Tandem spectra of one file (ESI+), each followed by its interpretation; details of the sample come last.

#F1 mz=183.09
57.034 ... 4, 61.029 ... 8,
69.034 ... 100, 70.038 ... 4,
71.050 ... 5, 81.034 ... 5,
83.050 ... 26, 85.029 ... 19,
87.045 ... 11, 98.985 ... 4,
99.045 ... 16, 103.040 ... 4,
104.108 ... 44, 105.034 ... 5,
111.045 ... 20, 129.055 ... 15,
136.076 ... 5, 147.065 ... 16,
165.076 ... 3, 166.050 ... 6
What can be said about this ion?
By mass alone: 129.055 C6H9O3+, 111.045 C6H7O2+, 104.108 C5H14NO+, 61.029 C2H5O2+. RT = 5.1 min

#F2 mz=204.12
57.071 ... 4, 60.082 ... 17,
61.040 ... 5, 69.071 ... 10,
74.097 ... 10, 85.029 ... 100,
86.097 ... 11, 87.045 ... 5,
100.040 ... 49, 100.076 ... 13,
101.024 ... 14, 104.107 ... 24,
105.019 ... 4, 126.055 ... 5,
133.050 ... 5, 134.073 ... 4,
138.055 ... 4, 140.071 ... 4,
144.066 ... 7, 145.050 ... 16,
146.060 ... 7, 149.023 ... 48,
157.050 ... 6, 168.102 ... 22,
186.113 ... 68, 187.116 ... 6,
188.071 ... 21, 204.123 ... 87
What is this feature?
By mass alone: 144.066 C6H10NO3+, 104.107 C5H14NO+, 74.097 C4H12N+, 60.082 C3H10N+. RT = 5.1 min

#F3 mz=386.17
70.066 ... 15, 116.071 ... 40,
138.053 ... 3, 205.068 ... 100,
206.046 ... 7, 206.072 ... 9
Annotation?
By mass alone: 116.071 C5H10NO2+, 70.066 C4H8N+. RT = 5.1 min

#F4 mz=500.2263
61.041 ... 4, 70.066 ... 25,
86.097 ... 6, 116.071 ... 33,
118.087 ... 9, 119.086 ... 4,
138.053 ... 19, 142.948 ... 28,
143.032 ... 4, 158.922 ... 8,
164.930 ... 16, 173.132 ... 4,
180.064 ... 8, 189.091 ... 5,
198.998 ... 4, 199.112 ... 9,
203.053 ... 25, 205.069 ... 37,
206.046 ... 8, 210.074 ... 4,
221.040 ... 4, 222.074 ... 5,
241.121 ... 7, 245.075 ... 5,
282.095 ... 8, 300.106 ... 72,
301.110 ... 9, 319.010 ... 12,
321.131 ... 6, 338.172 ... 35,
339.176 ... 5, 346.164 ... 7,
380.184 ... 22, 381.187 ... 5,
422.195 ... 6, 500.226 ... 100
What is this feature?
By mass alone: 119.086 C9H11+, 118.087 C5H12NO2+, 116.071 C5H10NO2+, 86.097 C5H12N+, 70.066 C4H8N+. RT = 5.0 min

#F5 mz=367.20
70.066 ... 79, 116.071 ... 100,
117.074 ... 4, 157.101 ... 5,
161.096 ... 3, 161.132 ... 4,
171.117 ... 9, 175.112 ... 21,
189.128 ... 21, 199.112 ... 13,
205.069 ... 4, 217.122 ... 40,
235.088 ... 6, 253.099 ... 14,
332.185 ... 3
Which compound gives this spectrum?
By mass alone: 171.117 C13H15+, 116.071 C5H10NO2+, 70.066 C4H8N+. RT = 5.1 min

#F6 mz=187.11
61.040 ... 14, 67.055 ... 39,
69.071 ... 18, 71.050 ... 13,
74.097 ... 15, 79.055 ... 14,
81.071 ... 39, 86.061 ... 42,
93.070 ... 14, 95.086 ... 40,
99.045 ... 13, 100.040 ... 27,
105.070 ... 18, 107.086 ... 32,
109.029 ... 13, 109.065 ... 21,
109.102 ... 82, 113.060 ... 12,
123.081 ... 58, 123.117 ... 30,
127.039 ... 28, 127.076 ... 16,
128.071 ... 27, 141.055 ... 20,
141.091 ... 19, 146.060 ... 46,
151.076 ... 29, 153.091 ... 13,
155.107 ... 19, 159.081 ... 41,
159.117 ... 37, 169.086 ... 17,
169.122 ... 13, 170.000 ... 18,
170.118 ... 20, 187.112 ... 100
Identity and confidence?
By mass alone: 123.117 C9H15+, 123.081 C8H11O+, 113.060 C6H9O2+, 109.102 C8H13+, 109.065 C7H9O+, 107.086 C8H11+, 105.070 C8H9+, 100.040 C4H6NO2+, 99.045 C5H7O2+, 95.086 C7H11+, 93.070 C7H9+, 86.061 C4H8NO+, 81.071 C6H9+, 79.055 C6H7+, 74.097 C4H12N+, 71.050 C4H7O+, 69.071 C5H9+, 67.055 C5H7+. RT = 5.1 min

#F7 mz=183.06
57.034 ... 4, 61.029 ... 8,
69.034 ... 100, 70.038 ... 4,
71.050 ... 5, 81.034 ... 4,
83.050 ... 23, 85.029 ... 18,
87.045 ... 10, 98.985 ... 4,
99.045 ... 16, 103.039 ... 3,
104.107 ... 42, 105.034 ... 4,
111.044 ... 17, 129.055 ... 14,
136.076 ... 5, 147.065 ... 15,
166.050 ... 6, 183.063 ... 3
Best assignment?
By mass alone: 83.050 C5H7O+, 69.034 C4H5O+. RT = 5.1 min

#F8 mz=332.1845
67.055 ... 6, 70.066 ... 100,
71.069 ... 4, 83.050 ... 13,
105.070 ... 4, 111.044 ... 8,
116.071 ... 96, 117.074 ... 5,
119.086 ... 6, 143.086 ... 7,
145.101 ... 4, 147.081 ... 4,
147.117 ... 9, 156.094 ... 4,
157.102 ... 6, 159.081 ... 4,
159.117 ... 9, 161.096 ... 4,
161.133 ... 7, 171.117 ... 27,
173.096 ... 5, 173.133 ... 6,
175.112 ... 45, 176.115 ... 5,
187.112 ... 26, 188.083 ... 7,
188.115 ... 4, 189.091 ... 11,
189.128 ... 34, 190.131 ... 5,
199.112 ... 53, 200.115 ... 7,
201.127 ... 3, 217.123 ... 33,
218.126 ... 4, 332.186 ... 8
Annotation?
By mass alone: 171.117 C13H15+, 161.133 C12H17+, 159.117 C12H15+, 157.102 C12H13+, 147.117 C11H15+, 143.086 C11H11+, 119.086 C9H11+, 116.071 C5H10NO2+, 111.044 C6H7O2+, 83.050 C5H7O+, 70.066 C4H8N+, 67.055 C5H7+. RT = 5.1 min

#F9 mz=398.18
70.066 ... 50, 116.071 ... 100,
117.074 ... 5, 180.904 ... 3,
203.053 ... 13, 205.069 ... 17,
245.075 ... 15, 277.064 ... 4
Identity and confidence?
By mass alone: 116.071 C5H10NO2+, 70.066 C4H8N+. RT = 5.0 min

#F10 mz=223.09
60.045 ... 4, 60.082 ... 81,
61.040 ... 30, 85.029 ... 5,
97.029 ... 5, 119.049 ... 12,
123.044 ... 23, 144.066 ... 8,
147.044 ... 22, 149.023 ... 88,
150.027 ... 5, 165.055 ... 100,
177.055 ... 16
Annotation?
No annotation. RT = 5.1 min

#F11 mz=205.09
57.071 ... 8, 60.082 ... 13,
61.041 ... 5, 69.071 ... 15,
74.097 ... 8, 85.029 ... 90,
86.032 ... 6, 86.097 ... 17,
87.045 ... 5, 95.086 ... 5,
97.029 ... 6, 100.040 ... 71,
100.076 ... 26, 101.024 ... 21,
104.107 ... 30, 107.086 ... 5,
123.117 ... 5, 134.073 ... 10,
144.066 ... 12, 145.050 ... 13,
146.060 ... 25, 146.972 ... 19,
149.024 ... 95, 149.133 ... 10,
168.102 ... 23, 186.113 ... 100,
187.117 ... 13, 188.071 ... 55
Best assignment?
By mass alone: 101.024 C4H5O3+, 85.029 C4H5O2+, 69.071 C5H9+, 57.071 C4H9+. RT = 5.1 min

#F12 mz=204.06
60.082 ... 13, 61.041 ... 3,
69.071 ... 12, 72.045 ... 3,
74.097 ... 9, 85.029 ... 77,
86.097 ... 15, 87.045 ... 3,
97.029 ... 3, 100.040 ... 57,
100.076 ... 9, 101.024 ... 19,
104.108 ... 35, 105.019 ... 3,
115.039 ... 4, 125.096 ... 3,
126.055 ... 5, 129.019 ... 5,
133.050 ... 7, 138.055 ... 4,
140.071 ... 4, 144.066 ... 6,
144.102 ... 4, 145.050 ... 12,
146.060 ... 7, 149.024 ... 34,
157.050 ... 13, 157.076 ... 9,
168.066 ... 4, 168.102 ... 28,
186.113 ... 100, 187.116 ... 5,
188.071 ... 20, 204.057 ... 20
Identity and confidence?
By mass alone: 157.076 C10H9N2+. RT = 5.1 min

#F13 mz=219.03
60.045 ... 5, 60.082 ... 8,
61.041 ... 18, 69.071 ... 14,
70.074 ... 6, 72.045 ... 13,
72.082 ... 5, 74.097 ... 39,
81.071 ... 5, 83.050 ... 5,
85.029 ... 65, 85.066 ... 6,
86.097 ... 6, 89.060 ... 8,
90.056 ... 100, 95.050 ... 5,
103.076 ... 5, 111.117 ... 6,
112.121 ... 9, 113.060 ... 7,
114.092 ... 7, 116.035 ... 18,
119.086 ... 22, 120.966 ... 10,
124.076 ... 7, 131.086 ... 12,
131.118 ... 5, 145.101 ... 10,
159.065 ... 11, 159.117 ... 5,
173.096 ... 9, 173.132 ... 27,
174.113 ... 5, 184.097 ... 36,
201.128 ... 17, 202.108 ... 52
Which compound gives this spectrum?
By mass alone: 116.035 C4H6NO3+, 90.056 C3H8NO2+, 72.045 C3H6NO+. RT = 5.1 min

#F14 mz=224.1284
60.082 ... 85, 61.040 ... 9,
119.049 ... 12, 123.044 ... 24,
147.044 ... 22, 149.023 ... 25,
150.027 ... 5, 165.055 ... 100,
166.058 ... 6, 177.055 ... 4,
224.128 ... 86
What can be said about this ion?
By mass alone: 123.044 C7H7O2+, 60.082 C3H10N+. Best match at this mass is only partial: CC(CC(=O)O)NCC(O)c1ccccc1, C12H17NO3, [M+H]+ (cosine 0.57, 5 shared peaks). RT = 5.1 min

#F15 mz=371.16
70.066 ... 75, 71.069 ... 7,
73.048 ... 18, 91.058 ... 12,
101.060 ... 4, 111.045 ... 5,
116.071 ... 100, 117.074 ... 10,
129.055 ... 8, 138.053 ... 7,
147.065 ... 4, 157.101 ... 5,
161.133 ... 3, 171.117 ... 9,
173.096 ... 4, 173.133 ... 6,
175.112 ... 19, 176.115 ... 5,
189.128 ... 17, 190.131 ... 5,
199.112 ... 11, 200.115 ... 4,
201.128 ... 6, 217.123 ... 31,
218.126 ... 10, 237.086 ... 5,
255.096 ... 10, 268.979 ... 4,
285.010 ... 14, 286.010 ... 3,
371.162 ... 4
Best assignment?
By mass alone: 171.117 C13H15+, 116.071 C5H10NO2+, 111.045 C6H7O2+, 70.066 C4H8N+. RT = 5.0 min

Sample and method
Source: Aspergillus aculeatus
Instrument: Q Exactive
Data set: FAC-MS A terreus
Tags: FAC-MS
